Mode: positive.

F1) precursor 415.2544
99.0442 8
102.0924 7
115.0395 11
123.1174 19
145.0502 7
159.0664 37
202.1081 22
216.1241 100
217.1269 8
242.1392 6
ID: Ion formula C18H39O10+; adduct and structure open. Much of the strong signal is not assigned to this ion. tR 150 s.

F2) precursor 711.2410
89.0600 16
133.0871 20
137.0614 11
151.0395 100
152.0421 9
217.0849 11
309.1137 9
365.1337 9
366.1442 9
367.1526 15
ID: Low-mass fragments fit 133.0871 C6H13O3+, 89.0600 C4H9O2+. Commonly read as 133.0871 (polyethylene glycol unit), 89.0600 (polyethylene glycol unit), though other structures fit. No confident formula. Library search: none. tR 195 s.

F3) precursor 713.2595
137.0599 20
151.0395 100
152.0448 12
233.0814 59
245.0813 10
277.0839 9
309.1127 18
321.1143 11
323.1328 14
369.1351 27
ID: Tentative composition C40H41O12+. tR 189 s.
Peak assignments: 137.0599 C8H9O2+ | 151.0395 C8H7O3+ | 233.0814 C13H13O4+ | 245.0813 C14H13O4+ | 309.1127 C19H17O4+ | 321.1143 C20H17O4+ | 369.1351 C21H21O6+

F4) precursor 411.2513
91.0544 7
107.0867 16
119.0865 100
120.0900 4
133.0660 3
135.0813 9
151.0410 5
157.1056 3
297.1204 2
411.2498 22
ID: Tentative composition C24H36NaO4+. A better scan would help confirm this. tR 244 s.
Peak assignments: 91.0544 C7H7+ | 107.0867 C8H11+ | 119.0865 C9H11+ | 135.0813 C9H11O+ | 411.2498 C24H36NaO4+ (precursor)

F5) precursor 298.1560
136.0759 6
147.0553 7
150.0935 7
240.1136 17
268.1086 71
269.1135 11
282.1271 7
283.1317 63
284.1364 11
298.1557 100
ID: Tentatively COc1ccc2nc(Cc3ncc(C)c(OC)c3C)[nH]c2c1 (C17H19N3O2, [M+H]+). tR 160 s.
Chance of each structure for C17H19N3O2 [M+H]+: 0.52 COc1ccc2nc(Cc3ncc(C)c(OC)c3C)[nH]c2c1 | 0.16 C=C1C(C)=C(OC)C(C)=CN1c1nc2ccc(OC)cc2[nH]1 | 0.04 COc1ccc2c(c1)=NC(C)(c1ncc(C)c(OC)c1C)N=2 | 0.28 other
Peak assignments: 136.0759 C8H10NO+ | 147.0553 C8H7N2O+ | 240.1136 C14H14N3O+ (C3H6O lost) | 268.1086 C15H14N3O2+ (C2H6 lost) | 283.1317 C16H17N3O2+• | 298.1557 C17H20N3O2+ (precursor)

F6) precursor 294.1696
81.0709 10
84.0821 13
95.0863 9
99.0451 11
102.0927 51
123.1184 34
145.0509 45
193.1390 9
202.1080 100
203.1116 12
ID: Low-mass fragments fit 99.0451 C5H7O2+, 95.0863 C7H11+, 81.0709 C6H9+. No confident formula. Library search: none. tR 141 s.

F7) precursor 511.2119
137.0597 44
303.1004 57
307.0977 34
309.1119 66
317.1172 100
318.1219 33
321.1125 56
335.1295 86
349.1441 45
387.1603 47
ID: Probably not a sample metabolite as such: calcium adduct ion, CaC18H39N4O8S+. tR 229 s.

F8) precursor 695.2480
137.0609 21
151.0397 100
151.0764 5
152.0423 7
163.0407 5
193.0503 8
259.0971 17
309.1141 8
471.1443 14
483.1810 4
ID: Low-mass fragments fit 151.0764 C9H11O2+, 137.0609 C8H9O2+. No confident formula. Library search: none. tR 190 s.

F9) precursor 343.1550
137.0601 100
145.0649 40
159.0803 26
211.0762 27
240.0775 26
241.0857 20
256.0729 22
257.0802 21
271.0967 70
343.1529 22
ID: Tentative composition C20H23O5+. A better scan would help confirm this. tR 168 s.
Peak assignments: 137.0601 C8H9O2+ | 145.0649 C10H9O+ | 159.0803 C11H11O+ | 211.0762 C14H11O2+ | 271.0967 C16H15O4+ (C4H8O lost) | 343.1529 C20H23O5+ (precursor)

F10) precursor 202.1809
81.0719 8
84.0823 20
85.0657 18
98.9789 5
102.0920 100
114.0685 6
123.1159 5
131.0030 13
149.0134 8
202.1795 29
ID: Ion C11H24NO2+, likely [M+H]+ of C11H23NO2; structure open. A better scan would help confirm this. tR 14 s.
Chance of each structure for C11H23NO2 [M+H]+: 0.30 4-Hydroxy-1-(2-hydroxyethyl)-2,2,6,6-tetramethylpiperidine, CC1(C)CC(O)CC(C)(C)N1CCO | 0.05 1-(1-hydroxyethyl)-2,2,6,6-tetramethylpiperidin-4-ol, CC(O)N1C(C)(C)CC(O)CC1(C)C | 0.65 other
Peak assignments: 85.0657 C5H9O+ | 102.0920 C5H12NO+ | 202.1795 C11H24NO2+ (precursor)

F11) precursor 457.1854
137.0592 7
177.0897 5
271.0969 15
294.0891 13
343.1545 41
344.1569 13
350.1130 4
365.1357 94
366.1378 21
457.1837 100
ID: Tentative composition C23H30NaO8+. A better scan would help confirm this. tR 167 s.

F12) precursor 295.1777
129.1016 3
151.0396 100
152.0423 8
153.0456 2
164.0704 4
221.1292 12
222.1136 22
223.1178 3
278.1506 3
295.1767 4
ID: Tentative composition C14H23N4O3+. Another ion of the same compound would help confirm this. tR 134 s.
Peak assignments: 151.0396 C8H7O3+ | 221.1292 C12H17N2O2+ (C2H6N2O lost) | 222.1136 C12H16NO3+ (C2H7N3 lost) | 295.1767 C14H23N4O3+ (precursor)

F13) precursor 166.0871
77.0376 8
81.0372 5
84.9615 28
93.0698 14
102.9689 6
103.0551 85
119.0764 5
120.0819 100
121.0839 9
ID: [M+H]+ of C9H11NO2, probably Phenylalanine, NC(Cc1ccccc1)C(=O)O. tR 34 s.
Chance of each structure for C9H11NO2 [M+H]+: 0.88 Phenylalanine, NC(Cc1ccccc1)C(=O)O | 0.12 other
Peak assignments: 93.0698 C7H9+ (piece *Cc1ccccc1) | 103.0551 C8H7+ (CH5NO2 lost) | 120.0819 C8H10N+ phenylalanine immonium

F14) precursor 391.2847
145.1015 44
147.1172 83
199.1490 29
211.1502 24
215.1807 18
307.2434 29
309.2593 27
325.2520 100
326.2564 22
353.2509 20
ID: Tentatively 12-Ketolithocholic acid, CC(CCC(=O)O)C1CCC2C3CCC4CC(O)CCC4(C)C3CC(=O)C12C (C24H38O4, [M+H]+). Likely class: Steroids and steroid derivatives. tR 242 s.
Chance of each structure for C24H38O4 [M+H]+: 0.51 12-Ketolithocholic acid, CC(CCC(=O)O)C1CCC2C3CCC4CC(O)CCC4(C)C3CC(=O)C12C | 0.04 7beta-Hydroxy-12-oxo-5beta-cholan-24-oic Acid, CC(CCC(=O)O)C1CCC2C3C(O)CC4CCCCC4(C)C3CC(=O)C12C | 0.45 other
Peak assignments: 145.1015 C11H13+ | 147.1172 C11H15+ | 199.1490 C15H19+ | 215.1807 C16H23+ | 307.2434 C23H31+ (CH8O4 lost) | 309.2593 C23H33+ (CH6O4 lost)

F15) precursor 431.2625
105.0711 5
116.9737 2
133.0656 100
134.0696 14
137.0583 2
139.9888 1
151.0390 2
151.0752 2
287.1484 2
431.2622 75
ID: No confident formula. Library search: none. tR 230 s.

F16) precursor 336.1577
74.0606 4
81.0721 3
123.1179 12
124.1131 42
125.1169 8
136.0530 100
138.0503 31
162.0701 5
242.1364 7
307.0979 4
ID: Tentative composition C15H27ClNO5+. tR 237 s.
Chance of each structure for C15H26ClNO5 [M+H]+: 0.15 CC1(C)CC(OC(=O)CCC(=O)O)CC(C)(C)N1OCCCl (in silico) | 0.85 other
Peak assignments: 74.0606 C3H8NO+ | 123.1179 C9H15+ | 124.1131 C8H14N+ | 136.0530 C5H11ClNO+

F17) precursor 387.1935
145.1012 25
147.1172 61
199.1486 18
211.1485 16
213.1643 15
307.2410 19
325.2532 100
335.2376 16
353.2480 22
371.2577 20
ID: Tentative composition C21H27N2O5+. A better scan would help confirm this. Much of the strong signal is not assigned to this ion. tR 242 s.

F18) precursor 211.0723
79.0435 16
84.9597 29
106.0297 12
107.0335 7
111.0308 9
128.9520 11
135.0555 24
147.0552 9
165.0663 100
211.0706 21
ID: Tentative composition C9H11N2O4+. This spectrum alone may not be enough to confirm it. tR 20 s.
Chance of each structure for C9H10N2O4 [M+H]+: 0.41 2-hydroxy-3-(pyridine-3-carbonylamino)propanoic acid, O=C(NCC(O)C(=O)O)c1cccnc1 | 0.59 other
Peak assignments: 106.0297 C6H4NO+ | 107.0335 C3H7O4+ | 135.0555 C7H7N2O+ (C2H4O3 lost) | 147.0552 C8H7N2O+ (CH2O2 + H2O lost) | 165.0663 C8H9N2O2+ (CH2O2 lost) | 211.0706 C9H11N2O4+ (precursor)

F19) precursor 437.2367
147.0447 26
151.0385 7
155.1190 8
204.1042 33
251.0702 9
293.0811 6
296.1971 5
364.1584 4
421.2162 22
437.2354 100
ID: Ion formula C18H38NaO10+; adduct and structure open. Another ion of the same compound would help confirm this. tR 152 s.

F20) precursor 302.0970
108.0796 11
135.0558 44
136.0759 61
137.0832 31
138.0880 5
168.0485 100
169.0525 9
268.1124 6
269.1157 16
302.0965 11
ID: Tentatively Cc1c[nH]c(CSc2nc3ccc(O)cc3[nH]2)c(C)c1=O (C15H15N3O2S, [M+H]+). Likely class: Benzimidazoles. tR 134 s.
Chance of each structure for C15H15N3O2S [M+H]+: 0.57 Cc1c[nH]c(CSc2nc3ccc(O)cc3[nH]2)c(C)c1=O | 0.04 COc1ccnc(CSc2nc3c(O)cccc3[nH]2)c1C (in silico) | 0.39 other
Peak assignments: 135.0558 C7H7N2O+ | 136.0759 C8H10NO+ | 137.0832 C8H11NO+• | 168.0485 C8H10NOS+ | 302.0965 C15H16N3O2S+ (precursor)

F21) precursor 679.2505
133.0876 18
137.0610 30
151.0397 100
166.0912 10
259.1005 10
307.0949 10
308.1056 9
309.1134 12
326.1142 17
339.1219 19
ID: Low-mass fragments fit 137.0610 C8H9O2+. No confident formula. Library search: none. tR 194 s.

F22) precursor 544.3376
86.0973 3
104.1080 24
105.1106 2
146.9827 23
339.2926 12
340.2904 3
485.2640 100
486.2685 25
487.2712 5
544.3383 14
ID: Ion formula C26H52NNaO7P+; adduct and structure open. tR 303 s.

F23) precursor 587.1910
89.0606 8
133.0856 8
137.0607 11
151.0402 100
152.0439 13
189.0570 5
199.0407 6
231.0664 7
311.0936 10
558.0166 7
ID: Low-mass fragments fit 137.0607 C8H9O2+, 89.0606 C4H9O2+. No confident formula. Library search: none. tR 196 s.

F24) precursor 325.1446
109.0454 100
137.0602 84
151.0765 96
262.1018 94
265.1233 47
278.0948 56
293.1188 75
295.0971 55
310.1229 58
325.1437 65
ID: Ion formula C20H21O4+; adduct and structure open. tR 176 s.

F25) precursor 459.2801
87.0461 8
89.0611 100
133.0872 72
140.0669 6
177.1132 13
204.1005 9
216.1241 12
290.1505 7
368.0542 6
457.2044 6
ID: [M+H]+ of C20H42O11, probably decaethylene glycol, OCCOCCOCCOCCOCCOCCOCCOCCOCCOCCO. A better scan would help confirm this. tR 152 s.
Chance of each structure for C20H42O11 [M+H]+: 0.76 decaethylene glycol, OCCOCCOCCOCCOCCOCCOCCOCCOCCOCCO | 0.24 other
Peak assignments: 89.0611 C4H9O2+ (piece *CCOCCO) | 133.0872 C6H13O3+ (piece *CCOCCOCCO) | 177.1132 C8H17O4+ (piece *CCOCCOCCOCCO)

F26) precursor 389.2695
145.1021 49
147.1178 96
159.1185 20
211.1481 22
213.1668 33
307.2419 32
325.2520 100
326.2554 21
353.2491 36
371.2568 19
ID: Ion formula C24H37O4+; adduct and structure open. Likely class: Steroids and steroid derivatives. tR 243 s.
Peak assignments: 145.1021 C11H13+ | 147.1178 C11H15+ | 159.1185 C12H15+ | 353.2491 C24H33O2+ (2 H2O lost)

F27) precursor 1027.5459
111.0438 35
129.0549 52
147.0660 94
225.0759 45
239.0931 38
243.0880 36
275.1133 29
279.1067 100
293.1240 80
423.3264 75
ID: Ion C52H83O20+, likely [M+H]+ of C52H82O20; structure open. tR 224 s.
Chance of each structure for C52H82O20 [M+H]+: 0.17 C=C1CCC2(C(=O)OC3OC(CO)C(O)C(O)C3O)CCC3(C)C(=CCC4C5(C)CCC(OC6OCC(O)C(O)C6OC6OC(C)C(O)C(OC7OC(C)C(O)C(O)C7O)C6O)C(C)(C)C5CCC43C)C2C1 (in silico) | 0.08 C=C1CCC2(C(=O)O)CCC3(C)C(=CCC4C5(C)CCC(OC6OCC(O)C(O)C6OC6OC(C)C(O)C(OC7OC(CO)C(O)C(OC8OC(C)C(O)C(O)C8O)C7O)C6O)C(C)(C)C5CCC43C)C2C1 | 0.75 other
Peak assignments: 111.0438 C6H7O2+ | 129.0549 C6H9O3+ | 147.0660 C6H11O4+ | 225.0759 C11H13O5+ | 239.0931 C12H15O5+ | 243.0880 C11H15O6+ | 275.1133 C12H19O7+ | 293.1240 C12H21O8+ | 423.3264 C29H43O2+

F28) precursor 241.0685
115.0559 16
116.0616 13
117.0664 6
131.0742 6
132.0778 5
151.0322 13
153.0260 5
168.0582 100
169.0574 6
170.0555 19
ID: Formula candidates: C15H13OS+ (25% of fragment height). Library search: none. tR 166 s.

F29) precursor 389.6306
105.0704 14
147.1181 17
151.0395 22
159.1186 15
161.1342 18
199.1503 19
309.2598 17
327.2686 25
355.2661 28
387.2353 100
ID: Low-mass fragments fit 147.1181 C11H15+, 105.0704 C8H9+. No confident formula. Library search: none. tR 228 s.

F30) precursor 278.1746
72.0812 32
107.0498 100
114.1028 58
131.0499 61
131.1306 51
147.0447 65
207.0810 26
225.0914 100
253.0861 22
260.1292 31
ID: Low-mass fragments fit 114.1028 C5H12N3+, 107.0498 C7H7O+, 72.0812 C4H10N+. No confident formula. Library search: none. tR 145 s.

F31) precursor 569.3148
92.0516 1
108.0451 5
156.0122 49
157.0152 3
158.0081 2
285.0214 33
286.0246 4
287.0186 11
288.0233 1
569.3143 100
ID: Ion formula C24H50NaO13+; adduct and structure open. Another ion of the same compound would help confirm this. tR 157 s.

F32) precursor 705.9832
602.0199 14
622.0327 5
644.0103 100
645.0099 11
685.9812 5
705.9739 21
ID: No confident formula. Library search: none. tR 57 s.

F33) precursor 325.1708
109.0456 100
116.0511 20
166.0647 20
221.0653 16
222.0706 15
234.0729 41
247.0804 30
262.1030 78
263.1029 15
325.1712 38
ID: [M+H]+ of C20H21FN2O, probably Citalopram, CN(C)CCCC1(c2ccc(F)cc2)OCc2cc(C#N)ccc21. Likely class: Benzene and substituted derivatives. tR 178 s.
Chance of each structure for C20H21FN2O [M+H]+: 0.85 Citalopram, CN(C)CCCC1(c2ccc(F)cc2)OCc2cc(C#N)ccc21 | 0.15 other
Peak assignments: 109.0456 C7H6F+ fluorobenzyl | 116.0511 C5H7FNO+ | 221.0653 C15H8FN+• | 247.0804 C17H10FN+• | 262.1030 C18H13FN+ (C2H9NO lost) | 325.1712 C20H22FN2O+ (precursor)

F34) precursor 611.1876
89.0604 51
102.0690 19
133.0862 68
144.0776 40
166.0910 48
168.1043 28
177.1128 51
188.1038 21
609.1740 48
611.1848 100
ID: Low-mass fragments fit 144.0776 C5H10N3O2+, 89.0604 C4H9O2+. Commonly read as 89.0604 (polyethylene glycol unit), though other structures fit. No confident formula. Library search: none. tR 194 s.
